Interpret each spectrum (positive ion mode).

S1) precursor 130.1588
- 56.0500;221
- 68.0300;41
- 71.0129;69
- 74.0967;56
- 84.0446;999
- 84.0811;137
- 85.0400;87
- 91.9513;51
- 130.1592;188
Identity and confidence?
Ion formula probably C8H20N+. Some main peaks are unassigned, so the spectrum may be mixed. The spectrum may be mixed. Retention 5.3 min. CE 53.

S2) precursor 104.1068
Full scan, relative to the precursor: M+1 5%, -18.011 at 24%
- 58.0656;165 = C3H8N+ (loss of C2H6O)
- 59.0733;23
- 60.0813;344 = C3H10N+ (loss of C2H4O)
- 104.1073;999 = C5H14NO+ precursor
What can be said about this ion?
Tentatively Choline, C[N+](C)(C)CCO or a related isomer (C5H14NO, [M]+). Estimated probability 0.62. Retention 5.1 min. CE 53.
Possible structures for C5H14NO [M]+ (probability): Choline, C[N+](C)(C)CCO, p=0.47 | something else, p=0.53

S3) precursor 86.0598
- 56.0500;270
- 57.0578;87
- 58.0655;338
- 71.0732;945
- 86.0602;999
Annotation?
C4H8NO+; most likely C4H7NO as [M+H]+. No structure assigned. Retention 5.3 min. CE 53.

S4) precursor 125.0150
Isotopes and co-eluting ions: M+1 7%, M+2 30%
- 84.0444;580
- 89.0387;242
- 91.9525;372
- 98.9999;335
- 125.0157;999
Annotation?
Ion formula probably C7H6Cl+. Retention 5.2 min. CE 53.

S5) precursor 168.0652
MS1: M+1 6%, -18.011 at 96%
- 53.0391;143 = C4H5+
- 65.0389;123 = C5H5+
- 67.0546;387 = C5H7+
- 89.0388;329 = C7H5+ (loss of CH5NO3)
- 90.0469;80
- 91.9471;65
- 91.9520;102
- 94.0653;466 = C6H8N+ (loss of C2H2O3)
- 95.0491;58 = C6H7O+ (loss of C2H3NO2)
- 100.9970;165
- 106.0654;62 = C7H8N+ (loss of CH2O3)
- 122.0603;139 = C7H8NO+ (loss of CH2O2)
- 127.0126;880
- 150.0555;999 = C8H8NO2+ (loss of H2O)
- 168.0660;186 = C8H10NO3+ precursor
Annotation?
[M+H]+ of C8H9NO3, probably Pyridoxal, Cc1ncc(CO)c(C=O)c1O. Likely class: Pyridines and derivatives. Estimated probability 0.75. Retention 5.1 min. CE 53.
Possible structures for C8H9NO3 [M+H]+ (probability): Pyridoxal, Cc1ncc(CO)c(C=O)c1O, p=0.75 | something else, p=0.25

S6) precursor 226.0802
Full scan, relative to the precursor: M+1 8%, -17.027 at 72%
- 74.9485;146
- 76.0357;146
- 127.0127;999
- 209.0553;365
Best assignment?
The ion is C12H15ClNO+. The selected precursor is its M+2 isotope peak. Retention 5.3 min. CE 53.

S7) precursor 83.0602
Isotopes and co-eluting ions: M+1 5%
- 53.9374;88
- 56.0499;999 = C3H6N+ (loss of HCN)
- 67.1087;102
Best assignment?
The ion is C4H7N2+. This scan alone may not settle the call. Estimated probability 0.98. Retention 5.4 min. CE 53.
Possible structures for C4H6N2 [M+H]+ (probability): Fomepizole, Cc1cn[nH]c1, p=0.19 | 1-Methylimidazole, Cn1ccnc1, p=0.05 | something else, p=0.76

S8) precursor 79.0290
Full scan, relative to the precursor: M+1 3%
- 52.0186;999 = C3H2N+ (loss of HCN)
- 73.4196;155
Best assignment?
C4H3N2+; most likely C4H2N2 as [M+H]+. No structure assigned. This scan alone may not settle the call. Estimated probability 0.80. Retention 5.1 min. CE 53.
Possible structures for C4H2N2 [M+H]+ (probability): fumaronitrile, N#CC=CC#N, p=0.37 | something else, p=0.63

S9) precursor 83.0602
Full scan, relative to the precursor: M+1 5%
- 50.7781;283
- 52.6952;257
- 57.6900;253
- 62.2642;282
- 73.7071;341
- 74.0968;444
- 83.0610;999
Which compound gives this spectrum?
The ion is C4H7N2+. This scan alone may not settle the call. Some main peaks are unassigned, so the spectrum may be mixed. Retention 5.4 min. CE 53.

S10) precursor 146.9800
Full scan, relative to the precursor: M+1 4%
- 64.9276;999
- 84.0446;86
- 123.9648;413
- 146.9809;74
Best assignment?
Reads as inorganic or metal-containing ion. Estimated probability 0.65. Retention 5.1 min. CE 53.

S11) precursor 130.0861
- 54.9928;146
- 56.0011;161
- 56.0500;254 = C3H6N+ (loss of C3H6O2)
- 57.0703;210 = C4H9+ (loss of C2H3NO2)
- 57.9611;139
- 59.0025;135
- 71.0123;135 = C3H3O2+ (loss of C3H9N)
- 84.0445;999 = C4H6NO+ (loss of C2H6O)
- 84.0810;288 = C5H10N+ (loss of CH2O2)
What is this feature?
Tentatively Pipecolic acid, O=C(O)C1CCCCN1 (C6H11NO2, [M+H]+). Estimated probability 0.61. The spectrum may be mixed. Retention 5.1 min. CE 53.
Possible structures for C6H11NO2 [M+H]+ (probability): Pipecolic acid, O=C(O)C1CCCCN1, p=0.61 | something else, p=0.39

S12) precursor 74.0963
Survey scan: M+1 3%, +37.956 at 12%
- 56.0500;42
- 57.0703;46 = C4H9+ (loss of NH3)
- 58.0656;92 = C3H8N+ (loss of CH4)
- 59.0734;90
- 74.0967;999 = C4H12N+ precursor
Which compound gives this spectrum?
The ion is C4H12N+. Likely class: Organonitrogen compounds. Estimated probability 1.00. Retention 5.3 min. CE 53.
Possible structures (probability): Tetramethylammonium, C[N+](C)(C)C as [M]+, p=0.30 | N,N-Dimethylethylamine, CCN(C)C as [M+H]+, p=0.09 | something else, p=0.61

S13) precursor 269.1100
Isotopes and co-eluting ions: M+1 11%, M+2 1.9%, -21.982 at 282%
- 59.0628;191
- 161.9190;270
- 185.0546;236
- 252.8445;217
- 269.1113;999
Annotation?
The ion is C10H18N2NaO5+. This ion alone may not settle the call. Retention 5.3 min. CE 53.

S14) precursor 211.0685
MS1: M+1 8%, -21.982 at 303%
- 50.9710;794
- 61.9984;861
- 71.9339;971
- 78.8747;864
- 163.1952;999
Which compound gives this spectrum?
The ion is C7H12N2NaO4+. This ion alone may not settle the call. Some main peaks are unassigned, so the spectrum may be mixed. Retention 5.1 min. CE 53.

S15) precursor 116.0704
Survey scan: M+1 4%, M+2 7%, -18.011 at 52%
- 70.0654;999 = C4H8N+ (loss of CH2O2)
- 71.0131;237 = C3H3O2+ (loss of C2H7N)
- 88.0396;152 = C3H6NO2+ (loss of C2H4)
- 116.0710;99 = C5H10NO2+ precursor
Which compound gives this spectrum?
C5H10NO2+; most likely C5H9NO2 as [M+H]+. No structure assigned. Likely class: Carboxylic acids and derivatives. Estimated probability 0.88. Retention 5.2 min. CE 53.
Possible structures for C5H9NO2 [M+H]+ (probability): Proline, O=C(O)C1CCCN1, p=0.41 | something else, p=0.59

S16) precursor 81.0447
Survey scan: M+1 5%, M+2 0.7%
- 53.9979;200
- 54.0343;999 = C3H4N+ (loss of HCN)
- 62.4235;47
- 70.6979;72
- 81.0451;559 = C4H5N2+ precursor
Which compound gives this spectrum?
C4H5N2+; most likely C4H4N2 as [M+H]+. No structure assigned. Estimated probability 0.88. Retention 5.3 min. CE 53.
Possible structures for C4H4N2 [M+H]+ (probability): Pyrimidine, c1cncnc1, p=0.29 | Pyridazine, c1ccnnc1, p=0.07 | Pyrazine, c1cnccn1, p=0.07 | something else, p=0.57

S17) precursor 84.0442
- 55.5663;28
- 56.0500;338 = C3H6N+ (loss of CO)
- 62.1082;30
- 77.7767;32
- 84.0446;999 = C4H6NO+ precursor
Best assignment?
The ion is C4H6NO+. This scan alone may not settle the call. Estimated probability 0.95. The spectrum may be mixed. Retention 5.2 min. CE 53.

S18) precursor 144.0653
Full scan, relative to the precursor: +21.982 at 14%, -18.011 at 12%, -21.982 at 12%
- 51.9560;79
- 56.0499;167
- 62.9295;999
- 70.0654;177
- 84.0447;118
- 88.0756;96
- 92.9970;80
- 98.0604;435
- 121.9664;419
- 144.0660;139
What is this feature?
Ion formula probably C6H10NO3+. Retention 5.3 min. CE 53.

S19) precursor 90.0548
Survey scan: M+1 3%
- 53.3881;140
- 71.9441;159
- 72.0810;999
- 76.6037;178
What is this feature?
The ion is C3H8NO2+. Some main peaks are unassigned, so the spectrum may be mixed. Retention 5.3 min. CE 53.

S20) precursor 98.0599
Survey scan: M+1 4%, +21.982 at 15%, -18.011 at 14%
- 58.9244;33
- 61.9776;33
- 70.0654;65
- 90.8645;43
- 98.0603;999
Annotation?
C5H8NO+; most likely C5H7NO as [M+H]+. No structure assigned. Retention 5.2 min. CE 53.

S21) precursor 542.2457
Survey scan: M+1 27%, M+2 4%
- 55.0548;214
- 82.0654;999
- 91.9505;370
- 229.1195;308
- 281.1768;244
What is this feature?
No confident match or formula. Retention 5.1 min. CE 53.

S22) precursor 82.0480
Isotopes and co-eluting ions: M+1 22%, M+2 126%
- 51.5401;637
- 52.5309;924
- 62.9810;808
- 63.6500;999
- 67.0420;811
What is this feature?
The ion is C4H5N2+. The selected precursor is its M+1 isotope peak. Retention 5.3 min. CE 53.

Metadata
Organism or sample type: Rattus norvegicus
Instrument: Thermo Q Exactive Orbitrap
Health: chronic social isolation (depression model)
Material: serum
Time: 3 weeks treatment
Dose: 15 mg/kg/day
Treatment: fluoxetine
Run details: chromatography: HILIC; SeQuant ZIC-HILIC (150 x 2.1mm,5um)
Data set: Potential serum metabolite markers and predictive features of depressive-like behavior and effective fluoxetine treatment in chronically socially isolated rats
